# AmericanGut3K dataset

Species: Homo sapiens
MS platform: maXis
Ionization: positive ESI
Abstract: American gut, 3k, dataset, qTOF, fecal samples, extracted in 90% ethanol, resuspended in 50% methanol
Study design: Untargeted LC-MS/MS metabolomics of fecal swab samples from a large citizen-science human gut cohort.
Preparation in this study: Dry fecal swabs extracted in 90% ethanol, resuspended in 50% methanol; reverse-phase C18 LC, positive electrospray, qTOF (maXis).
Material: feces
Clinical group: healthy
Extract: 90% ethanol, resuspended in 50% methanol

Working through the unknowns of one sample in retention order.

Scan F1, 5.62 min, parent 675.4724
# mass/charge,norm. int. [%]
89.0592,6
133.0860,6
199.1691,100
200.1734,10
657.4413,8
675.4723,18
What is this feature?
[M+NH4]+ of C32H64O13, probably CCCCCCCCCC(=O)OCCOCCOCCOCCOCCOCCOCCOCCOCCOCCOCCO. The selected precursor is its M+1 isotope peak.

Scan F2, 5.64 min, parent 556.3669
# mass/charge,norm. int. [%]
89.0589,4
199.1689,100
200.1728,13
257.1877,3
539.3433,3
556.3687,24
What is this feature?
Tentative composition C26H54NO11+. This scan alone may not settle the call.
Peak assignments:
- m/z 199.1689 C12H23O2+
- m/z 556.3687 precursor

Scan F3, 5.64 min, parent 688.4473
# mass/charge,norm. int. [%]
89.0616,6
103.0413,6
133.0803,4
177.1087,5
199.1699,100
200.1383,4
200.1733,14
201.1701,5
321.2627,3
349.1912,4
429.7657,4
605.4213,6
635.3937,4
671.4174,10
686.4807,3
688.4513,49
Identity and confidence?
Tentative composition C32H66NO14+.
Peak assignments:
- m/z 199.1699 C12H23O2+
- m/z 671.4174 C32H63O14+ loss of NH3
- m/z 688.4513 precursor

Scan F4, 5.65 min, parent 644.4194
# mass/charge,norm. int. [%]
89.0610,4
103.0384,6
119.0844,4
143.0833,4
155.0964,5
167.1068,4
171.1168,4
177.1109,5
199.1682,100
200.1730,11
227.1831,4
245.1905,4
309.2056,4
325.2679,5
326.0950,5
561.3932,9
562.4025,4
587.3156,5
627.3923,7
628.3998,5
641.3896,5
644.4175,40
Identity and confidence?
Tentative composition C30H62NO13+. This scan alone may not settle the call.
Peak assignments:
- m/z 103.0384 C4H7O3+
- m/z 167.1068 C10H15O2+
- m/z 199.1682 C12H23O2+
- m/z 627.3923 C30H59O13+ loss of NH3
- m/z 644.4175 precursor

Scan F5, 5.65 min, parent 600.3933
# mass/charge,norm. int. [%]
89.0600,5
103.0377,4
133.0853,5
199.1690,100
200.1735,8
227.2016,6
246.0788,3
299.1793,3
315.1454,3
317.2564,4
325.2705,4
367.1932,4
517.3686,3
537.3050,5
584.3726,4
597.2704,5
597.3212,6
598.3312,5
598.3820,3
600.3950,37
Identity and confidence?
Tentative composition C28H58NO12+. This scan alone may not settle the call.
Peak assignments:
- m/z 89.0600 C4H9O2+
- m/z 133.0853 C6H13O3+
- m/z 199.1690 C12H23O2+
- m/z 600.3950 precursor

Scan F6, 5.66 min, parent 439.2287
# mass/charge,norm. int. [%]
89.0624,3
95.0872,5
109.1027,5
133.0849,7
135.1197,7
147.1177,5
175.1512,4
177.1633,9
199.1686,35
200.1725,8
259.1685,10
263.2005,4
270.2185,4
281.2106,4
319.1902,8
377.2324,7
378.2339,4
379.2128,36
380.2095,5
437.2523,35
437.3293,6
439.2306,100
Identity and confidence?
The ion is C21H36NaO8+. This scan alone may not settle the call.
Peak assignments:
- m/z 133.0849 C6H13O3+
- m/z 177.1633 C13H21+
- m/z 199.1686 C12H23O2+
- m/z 263.2005 C17H27O2+ loss of C4H9NaO6
- m/z 281.2106 C17H29O3+ loss of C4H7NaO5
- m/z 319.1902 C19H27O4+ loss of C2H9NaO4
- m/z 379.2128 C21H31O6+ loss of H5NaO2
- m/z 439.2306 precursor

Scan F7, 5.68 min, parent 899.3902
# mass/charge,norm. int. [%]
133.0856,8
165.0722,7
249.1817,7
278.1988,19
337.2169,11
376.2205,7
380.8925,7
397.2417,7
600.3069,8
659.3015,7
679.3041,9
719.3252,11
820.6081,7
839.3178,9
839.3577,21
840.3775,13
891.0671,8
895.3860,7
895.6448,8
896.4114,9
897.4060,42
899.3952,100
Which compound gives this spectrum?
Precursor loses C6H12O6 to 719.3252.

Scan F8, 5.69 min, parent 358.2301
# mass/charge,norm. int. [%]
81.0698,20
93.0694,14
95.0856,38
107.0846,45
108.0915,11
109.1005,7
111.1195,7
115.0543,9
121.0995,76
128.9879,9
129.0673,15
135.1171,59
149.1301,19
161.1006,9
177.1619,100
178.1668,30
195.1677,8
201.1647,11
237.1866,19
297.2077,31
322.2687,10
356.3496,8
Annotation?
Small ions: 135.1171 C10H15+, 115.0543 C9H7+, 109.1005 C8H13+, 107.0846 C8H11+, 95.0856 C7H11+, 93.0694 C7H9+, 81.0698 C6H9+.

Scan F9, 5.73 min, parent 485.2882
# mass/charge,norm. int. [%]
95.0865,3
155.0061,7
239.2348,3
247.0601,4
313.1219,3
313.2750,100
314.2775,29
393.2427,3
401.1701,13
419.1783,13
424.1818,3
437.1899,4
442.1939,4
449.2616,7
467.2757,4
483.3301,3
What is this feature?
A weak lead: LPG 16:0, C22H45O9P, [M+H]+. This scan alone may not settle the call.
Peak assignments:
- m/z 313.2750 C19H37O3+ loss of C3H9O6P

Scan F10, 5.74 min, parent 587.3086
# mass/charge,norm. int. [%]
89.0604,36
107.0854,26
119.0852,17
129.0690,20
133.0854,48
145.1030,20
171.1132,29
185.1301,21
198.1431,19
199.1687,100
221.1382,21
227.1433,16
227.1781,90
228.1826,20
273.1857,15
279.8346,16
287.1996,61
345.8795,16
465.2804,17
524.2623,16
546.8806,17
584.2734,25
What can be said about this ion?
Tentative composition C29H47O12+. This scan alone may not settle the call.
Peak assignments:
- m/z 89.0604 C4H9O2+
- m/z 107.0854 C8H11+
- m/z 119.0852 C9H11+
- m/z 129.0690 C10H9+
- m/z 133.0854 C6H13O3+
- m/z 199.1687 C12H23O2+
- m/z 221.1382 C10H21O5+
- m/z 227.1433 C16H19O+
- m/z 227.1781 C17H23+
- m/z 273.1857 C18H25O2+
- m/z 287.1996 C19H27O2+
- m/z 524.2623 C27H40O10+•

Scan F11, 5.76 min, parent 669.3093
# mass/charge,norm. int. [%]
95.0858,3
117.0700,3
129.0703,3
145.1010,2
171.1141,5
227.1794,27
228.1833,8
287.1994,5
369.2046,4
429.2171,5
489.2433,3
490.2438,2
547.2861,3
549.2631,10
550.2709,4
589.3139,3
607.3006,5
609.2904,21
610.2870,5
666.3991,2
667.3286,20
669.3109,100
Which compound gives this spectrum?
Tentative composition C31H50NaO14+.
Peak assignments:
- m/z 95.0858 C7H11+
- m/z 117.0700 C9H9+
- m/z 129.0703 C10H9+
- m/z 145.1010 C11H13+
- m/z 227.1794 C17H23+
- m/z 369.2046 C21H30NaO4+
- m/z 489.2433 C25H38NaO8+ loss of C6H12O6
- m/z 547.2861 C28H44NaO9+ loss of C3H6O5
- m/z 669.3109 precursor

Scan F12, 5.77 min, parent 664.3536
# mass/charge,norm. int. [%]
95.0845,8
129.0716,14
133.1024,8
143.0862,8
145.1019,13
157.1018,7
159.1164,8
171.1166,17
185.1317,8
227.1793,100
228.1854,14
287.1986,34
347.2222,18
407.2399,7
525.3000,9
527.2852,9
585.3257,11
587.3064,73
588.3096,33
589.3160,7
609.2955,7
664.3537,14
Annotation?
Tentative composition C31H54NO14+. Another ion of the same compound would help confirm this.
Peak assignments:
- m/z 95.0845 C7H11+
- m/z 143.0862 C11H11+
- m/z 145.1019 C11H13+
- m/z 157.1018 C12H13+
- m/z 159.1164 C12H15+
- m/z 171.1166 C13H15+
- m/z 185.1317 C14H17+
- m/z 227.1793 C17H23+
- m/z 347.2222 C21H31O4+
- m/z 527.2852 C27H43O10+ loss of C4H11NO4
- m/z 585.3257 C30H49O11+ loss of CH5NO3
- m/z 587.3064 C29H47O12+ loss of C2H7NO2
- m/z 664.3537 precursor

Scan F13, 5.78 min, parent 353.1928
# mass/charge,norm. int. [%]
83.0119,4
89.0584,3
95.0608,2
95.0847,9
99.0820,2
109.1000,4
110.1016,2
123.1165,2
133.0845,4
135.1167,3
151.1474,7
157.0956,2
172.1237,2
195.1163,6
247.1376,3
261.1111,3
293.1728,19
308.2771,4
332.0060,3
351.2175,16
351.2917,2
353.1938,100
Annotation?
Tentative composition C17H30NaO6+.
Peak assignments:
- m/z 83.0119 C4H3O2+
- m/z 95.0847 C7H11+
- m/z 123.1165 C9H15+
- m/z 135.1167 C10H15+
- m/z 151.1474 C11H19+
- m/z 172.1237 C13H16+•
- m/z 195.1163 C15H15+ loss of C2H15NaO6
- m/z 293.1728 C15H26NaO4+ loss of C2H4O2
- m/z 353.1938 precursor

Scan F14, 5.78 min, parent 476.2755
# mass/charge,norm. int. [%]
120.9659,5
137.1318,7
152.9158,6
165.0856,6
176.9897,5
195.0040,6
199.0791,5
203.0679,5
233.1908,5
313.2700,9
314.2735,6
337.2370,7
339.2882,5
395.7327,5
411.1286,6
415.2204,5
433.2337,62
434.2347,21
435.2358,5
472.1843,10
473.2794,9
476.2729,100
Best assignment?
Probably LPE 16:0, C21H44NO7P, as [M+Na]+.
Peak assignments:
- m/z 137.1318 C10H17+
- m/z 233.1908 C16H25O+
- m/z 337.2370 C20H33O4+ loss of CH11NNaO3P
- m/z 339.2882 C19H40NaO3+ loss of C2H4NO4P
- m/z 415.2204 C19H37NaO6P+ loss of C2H7NO
- m/z 433.2337 C19H39NaO7P+ loss of C2H5N
- m/z 476.2729 precursor

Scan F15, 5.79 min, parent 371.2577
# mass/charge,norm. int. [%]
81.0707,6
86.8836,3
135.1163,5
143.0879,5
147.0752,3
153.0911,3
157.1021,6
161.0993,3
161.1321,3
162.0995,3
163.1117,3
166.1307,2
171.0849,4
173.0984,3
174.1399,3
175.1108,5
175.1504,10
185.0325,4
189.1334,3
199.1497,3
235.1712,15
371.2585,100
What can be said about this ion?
The ion is C24H35O3+.

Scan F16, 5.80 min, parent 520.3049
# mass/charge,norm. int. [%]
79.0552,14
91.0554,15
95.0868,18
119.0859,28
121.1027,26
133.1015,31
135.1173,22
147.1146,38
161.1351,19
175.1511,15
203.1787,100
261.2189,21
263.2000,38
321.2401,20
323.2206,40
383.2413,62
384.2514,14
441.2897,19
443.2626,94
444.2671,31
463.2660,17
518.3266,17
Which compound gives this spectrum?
Small ions: 135.1173 C10H15+, 133.1015 C10H13+, 119.0859 C9H11+.

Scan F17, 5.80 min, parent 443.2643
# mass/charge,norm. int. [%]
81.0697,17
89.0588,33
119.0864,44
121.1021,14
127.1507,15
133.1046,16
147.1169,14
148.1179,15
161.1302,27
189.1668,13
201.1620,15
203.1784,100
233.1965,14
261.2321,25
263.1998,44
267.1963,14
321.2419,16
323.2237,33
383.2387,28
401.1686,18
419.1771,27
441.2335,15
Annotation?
Tentative composition C23H39O8+.

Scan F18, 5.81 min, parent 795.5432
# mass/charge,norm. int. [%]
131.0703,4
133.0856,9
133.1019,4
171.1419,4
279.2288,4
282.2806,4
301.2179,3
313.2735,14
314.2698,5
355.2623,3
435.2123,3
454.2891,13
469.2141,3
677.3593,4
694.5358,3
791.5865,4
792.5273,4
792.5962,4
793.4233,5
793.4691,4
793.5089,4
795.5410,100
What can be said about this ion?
Tentative composition C39H80NaO14+. Another ion of the same compound would help confirm this.

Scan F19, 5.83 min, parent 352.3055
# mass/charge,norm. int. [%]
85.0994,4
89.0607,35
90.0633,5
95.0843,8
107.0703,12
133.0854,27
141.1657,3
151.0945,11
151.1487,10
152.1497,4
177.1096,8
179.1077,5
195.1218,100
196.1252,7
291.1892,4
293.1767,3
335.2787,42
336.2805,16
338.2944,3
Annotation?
Tentative composition C18H42NO5+. This scan alone may not settle the call.
Peak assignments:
- m/z 107.0703 C4H11O3+
- m/z 151.1487 C11H19+
- m/z 195.1218 C8H19O5+ loss of C10H23N
- m/z 335.2787 C18H39O5+ loss of NH3
Ranked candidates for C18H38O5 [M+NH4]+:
- 2-[2-[2-(2-decoxyethoxy)ethoxy]ethoxy]ethanol, CCCCCCCCCCOCCOCCOCCOCCO: 27%
- not listed: 73%

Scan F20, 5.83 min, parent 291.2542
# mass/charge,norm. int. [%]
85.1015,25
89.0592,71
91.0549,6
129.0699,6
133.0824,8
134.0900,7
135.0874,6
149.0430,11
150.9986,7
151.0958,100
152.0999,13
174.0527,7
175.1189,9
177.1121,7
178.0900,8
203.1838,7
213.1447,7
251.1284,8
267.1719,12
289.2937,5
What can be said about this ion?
Ion C16H35O4+, likely [M+H]+ of C16H34O4; structure open. This scan alone may not settle the call.
Peak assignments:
- m/z 85.1015 C6H13+
- m/z 91.0549 C7H7+
- m/z 151.0958 C6H15O4+ loss of C10H20
Ranked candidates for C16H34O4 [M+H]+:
- 2-[2-(2-decoxyethoxy)ethoxy]ethanol, CCCCCCCCCCOCCOCCOCCO: 31%
- not listed: 69%

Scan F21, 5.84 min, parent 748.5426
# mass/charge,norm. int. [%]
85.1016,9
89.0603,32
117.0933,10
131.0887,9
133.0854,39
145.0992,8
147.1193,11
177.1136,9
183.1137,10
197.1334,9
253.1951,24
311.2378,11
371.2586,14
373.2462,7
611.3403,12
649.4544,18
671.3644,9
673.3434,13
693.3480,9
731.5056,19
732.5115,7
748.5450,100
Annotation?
Tentative composition C36H78NO14+. This scan alone may not settle the call.

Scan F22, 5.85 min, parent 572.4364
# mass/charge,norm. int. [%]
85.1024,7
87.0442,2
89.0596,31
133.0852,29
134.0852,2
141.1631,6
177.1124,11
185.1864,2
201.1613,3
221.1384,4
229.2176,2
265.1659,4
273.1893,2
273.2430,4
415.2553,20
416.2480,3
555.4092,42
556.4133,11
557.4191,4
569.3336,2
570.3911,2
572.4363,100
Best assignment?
Tentatively CCCCCCCCCCOCCOCCOCCOCCOCCOCCOCCOCCOCCO or a related isomer (C28H58O10, [M+NH4]+).
Peak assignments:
- m/z 87.0442 C4H7O2+
- m/z 89.0596 C4H9O2+
- m/z 133.0852 C6H13O3+
- m/z 141.1631 C10H21+
- m/z 177.1124 C8H17O4+
- m/z 221.1384 C10H21O5+
- m/z 265.1659 C15H23NO3+•
- m/z 273.2430 C16H33O3+
- m/z 415.2553 C18H39O10+ loss of C10H23N
- m/z 416.2480 C17H38NO10+ loss of C11H24
- m/z 555.4092 C28H59O10+ loss of NH3
- m/z 572.4363 precursor
Ranked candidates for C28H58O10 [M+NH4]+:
- CCCCCCCCCCOCCOCCOCCOCCOCCOCCOCCOCCOCCO: 38%
- not listed: 62%
